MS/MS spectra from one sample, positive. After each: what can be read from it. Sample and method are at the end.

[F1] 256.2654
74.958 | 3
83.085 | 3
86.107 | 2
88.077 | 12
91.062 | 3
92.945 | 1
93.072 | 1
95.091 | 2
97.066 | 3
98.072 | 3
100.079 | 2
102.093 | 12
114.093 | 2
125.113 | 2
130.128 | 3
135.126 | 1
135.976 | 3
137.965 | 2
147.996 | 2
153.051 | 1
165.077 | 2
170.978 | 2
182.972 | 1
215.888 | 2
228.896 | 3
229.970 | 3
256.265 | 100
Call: Tentative composition C16H34NO+. Eluted at 241 s.

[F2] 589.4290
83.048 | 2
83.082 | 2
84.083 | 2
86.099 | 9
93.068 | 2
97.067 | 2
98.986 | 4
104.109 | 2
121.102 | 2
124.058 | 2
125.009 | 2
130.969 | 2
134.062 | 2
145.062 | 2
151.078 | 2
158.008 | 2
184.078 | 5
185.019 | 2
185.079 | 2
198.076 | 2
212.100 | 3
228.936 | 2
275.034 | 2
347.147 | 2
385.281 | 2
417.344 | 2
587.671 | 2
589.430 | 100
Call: Tentative composition C30H62NaO9+. Another ion of the same compound would help confirm this. Eluted at 244 s.

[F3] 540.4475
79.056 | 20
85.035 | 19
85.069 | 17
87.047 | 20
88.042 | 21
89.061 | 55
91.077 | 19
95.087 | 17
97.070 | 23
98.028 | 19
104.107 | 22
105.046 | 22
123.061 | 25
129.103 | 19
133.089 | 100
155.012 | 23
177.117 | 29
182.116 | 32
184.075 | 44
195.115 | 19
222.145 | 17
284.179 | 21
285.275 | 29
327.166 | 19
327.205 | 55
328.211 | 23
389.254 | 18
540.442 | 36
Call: Fragments with one fitting formula: 104.107 C5H14NO+, 95.087 C7H11+, 91.077 C4H11O2+, 79.056 C6H7+. Possible markers: 104.107 (choline). Eluted at 245 s.

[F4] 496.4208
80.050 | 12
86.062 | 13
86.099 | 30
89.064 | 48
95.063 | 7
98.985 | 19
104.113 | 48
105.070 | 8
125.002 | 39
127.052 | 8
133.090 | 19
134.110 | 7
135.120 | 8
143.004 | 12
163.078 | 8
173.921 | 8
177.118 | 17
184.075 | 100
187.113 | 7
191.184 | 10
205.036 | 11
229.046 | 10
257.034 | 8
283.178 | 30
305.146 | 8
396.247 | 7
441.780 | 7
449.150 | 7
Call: Fragments with one fitting formula: 80.050 C5H6N+. Eluted at 246 s.

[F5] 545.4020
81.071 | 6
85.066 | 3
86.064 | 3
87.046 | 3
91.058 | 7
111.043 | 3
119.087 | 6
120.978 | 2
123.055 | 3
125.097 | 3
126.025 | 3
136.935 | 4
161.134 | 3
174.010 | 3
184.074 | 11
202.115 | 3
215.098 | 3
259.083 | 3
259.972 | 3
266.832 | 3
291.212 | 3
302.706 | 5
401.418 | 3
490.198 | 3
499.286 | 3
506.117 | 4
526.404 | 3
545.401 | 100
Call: Fragments with one fitting formula: 81.071 C6H9+. Eluted at 246 s.

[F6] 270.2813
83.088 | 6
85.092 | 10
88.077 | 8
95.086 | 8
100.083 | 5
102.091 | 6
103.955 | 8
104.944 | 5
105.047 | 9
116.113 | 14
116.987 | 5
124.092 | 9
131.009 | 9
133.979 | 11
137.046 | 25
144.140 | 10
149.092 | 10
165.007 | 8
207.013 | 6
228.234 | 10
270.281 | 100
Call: Tentative composition C17H36NO+. A better scan would help confirm this. Eluted at 248 s.

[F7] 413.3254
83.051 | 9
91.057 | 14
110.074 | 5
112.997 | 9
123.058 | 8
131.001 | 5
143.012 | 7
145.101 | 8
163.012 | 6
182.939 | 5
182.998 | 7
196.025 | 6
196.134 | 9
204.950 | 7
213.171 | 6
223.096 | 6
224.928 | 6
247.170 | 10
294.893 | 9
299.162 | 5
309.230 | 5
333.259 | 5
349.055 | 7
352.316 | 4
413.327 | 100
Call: Tentative composition C22H46NaO5+. Another ion of the same compound would help confirm this. Eluted at 249 s.

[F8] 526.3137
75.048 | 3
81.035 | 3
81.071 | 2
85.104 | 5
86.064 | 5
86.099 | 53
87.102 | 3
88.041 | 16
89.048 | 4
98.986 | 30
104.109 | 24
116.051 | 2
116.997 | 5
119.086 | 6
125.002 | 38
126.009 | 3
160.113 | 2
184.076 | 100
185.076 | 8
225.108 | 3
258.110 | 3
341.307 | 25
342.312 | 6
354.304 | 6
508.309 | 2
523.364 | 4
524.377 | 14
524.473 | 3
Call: Likely the lipid LPS 18:0 (C24H48NO9P, [M+H]+). Eluted at 253 s.
Peak assignments: 88.041 C3H6NO2+; 119.086 C9H11+; 125.002 C2H6O4P+; 184.076 C12H10NO+; 341.307 C21H41O3+

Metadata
Species: Mus musculus
MS platform: maXis
This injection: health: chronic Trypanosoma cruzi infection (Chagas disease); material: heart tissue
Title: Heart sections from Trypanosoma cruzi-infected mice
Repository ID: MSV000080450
